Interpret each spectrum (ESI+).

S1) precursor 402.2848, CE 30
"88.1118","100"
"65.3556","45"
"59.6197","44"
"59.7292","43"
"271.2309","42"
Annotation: Ion formula probably C21H40NO6+. This scan alone may not settle the call. The spectrum may be mixed. Observed at 27.0 min.

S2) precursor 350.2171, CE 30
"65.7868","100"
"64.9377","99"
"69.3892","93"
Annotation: Ion formula C16H32NO7+; adduct and structure open. This scan alone may not settle the call. Some main peaks are unassigned, so the spectrum may be mixed. Observed at 27.0 min.

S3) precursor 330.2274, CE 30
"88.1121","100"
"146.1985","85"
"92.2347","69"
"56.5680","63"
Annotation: Ion formula probably C17H32NO5+. This scan alone may not settle the call. Some main peaks are unassigned, so the spectrum may be mixed. The spectrum may be mixed. Observed at 27.0 min.

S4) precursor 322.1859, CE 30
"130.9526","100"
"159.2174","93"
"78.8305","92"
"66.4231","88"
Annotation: Ion formula probably C14H28NO7+. This scan alone may not settle the call. Some main peaks are unassigned, so the spectrum may be mixed. Observed at 27.0 min.

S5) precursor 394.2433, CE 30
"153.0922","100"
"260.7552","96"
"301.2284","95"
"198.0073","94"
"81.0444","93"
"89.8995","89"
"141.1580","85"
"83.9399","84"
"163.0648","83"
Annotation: Ion formula probably C18H36NO8+. This ion alone may not settle the call. Some main peaks are unassigned, so the spectrum may be mixed. Observed at 27.0 min.

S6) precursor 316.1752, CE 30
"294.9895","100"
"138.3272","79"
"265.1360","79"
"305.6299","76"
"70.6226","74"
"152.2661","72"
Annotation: Ion formula C15H26NO6+; adduct and structure open. This scan alone may not settle the call. Some main peaks are unassigned, so the spectrum may be mixed. The spectrum may be mixed. Observed at 27.0 min.

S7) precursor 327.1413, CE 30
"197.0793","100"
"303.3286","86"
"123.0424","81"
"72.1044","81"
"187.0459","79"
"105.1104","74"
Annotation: Ion formula probably C14H24NaO7+. This ion alone may not settle the call. Some main peaks are unassigned, so the spectrum may be mixed. The spectrum may be mixed. Observed at 27.0 min.

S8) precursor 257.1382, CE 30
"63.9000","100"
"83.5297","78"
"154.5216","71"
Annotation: Ion formula probably C13H21O5+. This ion alone may not settle the call. Some main peaks are unassigned, so the spectrum may be mixed. Observed at 27.0 min.

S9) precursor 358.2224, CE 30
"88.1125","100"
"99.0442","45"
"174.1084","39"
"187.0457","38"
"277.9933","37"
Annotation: Ion formula probably C18H32NO6+. This scan alone may not settle the call. Confidence 0.83. The spectrum may be mixed. Observed at 27.0 min.
Peak formulas, by exact mass: m/z 99.0442 C5H7O2+; m/z 88.1125 C5H14N+

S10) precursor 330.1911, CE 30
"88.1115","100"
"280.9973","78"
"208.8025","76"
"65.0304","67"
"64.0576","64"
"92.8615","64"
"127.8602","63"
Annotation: Ion formula probably C16H28NO6+. Some main peaks are unassigned, so the spectrum may be mixed. The spectrum may be mixed. Observed at 27.0 min.

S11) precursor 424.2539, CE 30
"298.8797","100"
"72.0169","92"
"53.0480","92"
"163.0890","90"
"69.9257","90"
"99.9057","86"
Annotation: Ion formula probably C19H38NO9+. This ion alone may not settle the call. Some main peaks are unassigned, so the spectrum may be mixed. Observed at 27.0 min.

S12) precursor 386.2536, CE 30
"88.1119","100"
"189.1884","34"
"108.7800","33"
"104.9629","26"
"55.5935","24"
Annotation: Ion formula probably C20H36NO6+. This scan alone may not settle the call. Some main peaks are unassigned, so the spectrum may be mixed. The spectrum may be mixed. Observed at 27.0 min.

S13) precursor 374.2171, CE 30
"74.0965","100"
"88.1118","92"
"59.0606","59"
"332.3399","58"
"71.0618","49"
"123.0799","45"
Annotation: Ion formula probably C18H32NO7+. This scan alone may not settle the call. Confidence 0.83. The spectrum may be mixed. Observed at 27.0 min.
Peak formulas, by exact mass: m/z 123.0799 C8H11O+; m/z 88.1118 C5H14N+; m/z 74.0965 C4H12N+

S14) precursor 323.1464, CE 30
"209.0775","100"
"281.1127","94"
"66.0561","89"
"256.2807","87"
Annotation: Ion formula C15H24NaO6+; adduct and structure open. This ion alone may not settle the call. Some main peaks are unassigned, so the spectrum may be mixed. The spectrum may be mixed. Observed at 27.0 min.

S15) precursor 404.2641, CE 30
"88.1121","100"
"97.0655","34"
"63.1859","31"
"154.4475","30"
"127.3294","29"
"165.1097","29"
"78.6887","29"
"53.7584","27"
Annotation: Ion formula probably C20H38NO7+. This scan alone may not settle the call. Some main peaks are unassigned, so the spectrum may be mixed. Observed at 27.0 min.

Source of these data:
Source: Caenorhabditis elegans
Acquired on: Thermo Orbitrap ID-X Tribrid
Study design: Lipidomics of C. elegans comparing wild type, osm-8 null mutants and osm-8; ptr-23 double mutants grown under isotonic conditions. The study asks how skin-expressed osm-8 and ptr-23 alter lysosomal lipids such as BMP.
Sample metadata: material: whole worms (day 1 adults); medium: NGM plates with OP50, 51 mM NaCl; genotype: wild type; time: day 1 adult; method: positive mode lipidomics, C18
Dataset: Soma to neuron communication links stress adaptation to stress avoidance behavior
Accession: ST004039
